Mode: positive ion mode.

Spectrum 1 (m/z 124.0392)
78.997 3; 79.055 1; 80.050 7 C5H6N+ (loss of CO2); 81.070 2; 84.081 1; 87.994 3; 96.045 3 C5H6NO+ (loss of CO); 97.008 3; 106.004 1; 124.039 100 precursor
Best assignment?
Tentatively nicotinic acid, O=C(O)c1cccnc1 or a related isomer (C6H5NO2, [M+H]+). Likely class: Pyridines and derivatives. (p = 0.60). tR 1.5 min.
Candidates for C6H5NO2 [M+H]+, with the chance of each: 19% nicotinic acid, O=C(O)c1cccnc1; 15% Isonicotinic acid, O=C(O)c1ccncc1; 66% not listed

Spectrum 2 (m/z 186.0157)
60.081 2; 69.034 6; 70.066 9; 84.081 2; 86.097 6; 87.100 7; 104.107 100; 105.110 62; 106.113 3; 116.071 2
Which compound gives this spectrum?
Best ion formula, uncertain: C5H9KNO4+. This ion alone may not settle the call. Much of the strong signal is not assigned to this ion. tR 1.5 min.

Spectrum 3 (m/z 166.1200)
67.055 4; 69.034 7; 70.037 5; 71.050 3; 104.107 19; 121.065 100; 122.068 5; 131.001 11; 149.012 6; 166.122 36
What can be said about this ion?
Fragments with one fitting formula: 104.107 C5H14NO+. tR 1.6 min.

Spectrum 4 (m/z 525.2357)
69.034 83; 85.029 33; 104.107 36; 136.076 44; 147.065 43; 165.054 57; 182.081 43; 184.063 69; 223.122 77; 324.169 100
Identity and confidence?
Ranked ion formulas (unconfirmed): C24H37N4O7S+ 0.08. Fragments with one fitting formula: 136.076 C8H10NO+, 104.107 C5H14NO+, 85.029 C4H5O2+, 69.034 C4H5O+. tR 1.7 min.

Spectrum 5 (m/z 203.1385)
60.082 15 C3H10N+; 85.029 90 C4H5O2+; 86.097 100 C5H12N+; 104.107 39 C5H14NO+ (loss of C4H5NO2); 131.001 20; 132.102 69 C6H14NO2+ (loss of C3H5NO); 138.055 16; 149.012 15; 157.133 10 C8H17N2O+ (loss of CH2O2); 186.059 8
What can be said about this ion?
Tentatively Ala-Leu, CC(C)CC(NC(=O)C(C)N)C(=O)O or a related isomer (C9H18N2O3, [M+H]+). Likely class: Carboxylic acids and derivatives. (p = 0.61). tR 1.7 min.
Candidates for C9H18N2O3 [M+H]+, with the chance of each: 61% Ala-Leu, CC(C)CC(NC(=O)C(C)N)C(=O)O; 5% Ala-Ile, CCC(C)C(NC(=O)C(C)N)C(=O)O; 34% not listed

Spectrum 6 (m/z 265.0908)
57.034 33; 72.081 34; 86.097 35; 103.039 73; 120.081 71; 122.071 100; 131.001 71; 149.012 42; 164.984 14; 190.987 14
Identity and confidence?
Neutral losses: C6H10O5 to 103.039. Fragments with one fitting formula: 122.071 C6H8N3+, 103.039 C4H7O3+, 86.097 C5H12N+, 72.081 C4H10N+, 57.034 C3H5O+. tR 1.9 min.

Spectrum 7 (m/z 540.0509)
97.029 22 C5H5O2+; 136.061 100 C5H6N5+; 178.072 18; 216.028 11 C5H7N5O3P+; 232.082 11; 295.995 4; 312.047 7; 330.058 8; 346.053 14; 410.027 7
Best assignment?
Best ion formula, uncertain: C15H20N5O13P2+. (p = 0.65). tR 2.3 min.

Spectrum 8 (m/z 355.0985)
69.034 3; 73.047 3; 98.984 100 H4O4P+; 104.107 7; 161.096 2; 173.020 35 C3H10O6P+; 175.059 2; 184.062 11; 206.067 3; 249.184 2
Identity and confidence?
Best ion formula, uncertain: C9H24O12P+. This ion alone may not settle the call. (p = 0.52). tR 2.3 min.

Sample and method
Listed for the study as a whole: Bacteria, Fungi
Mass spectrometer: Q Exactive Plus
Study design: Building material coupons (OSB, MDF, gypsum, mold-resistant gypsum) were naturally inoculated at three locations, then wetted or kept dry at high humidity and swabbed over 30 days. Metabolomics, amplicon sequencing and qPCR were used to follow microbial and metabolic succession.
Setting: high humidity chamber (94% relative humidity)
Material: building material coupon swab
Title: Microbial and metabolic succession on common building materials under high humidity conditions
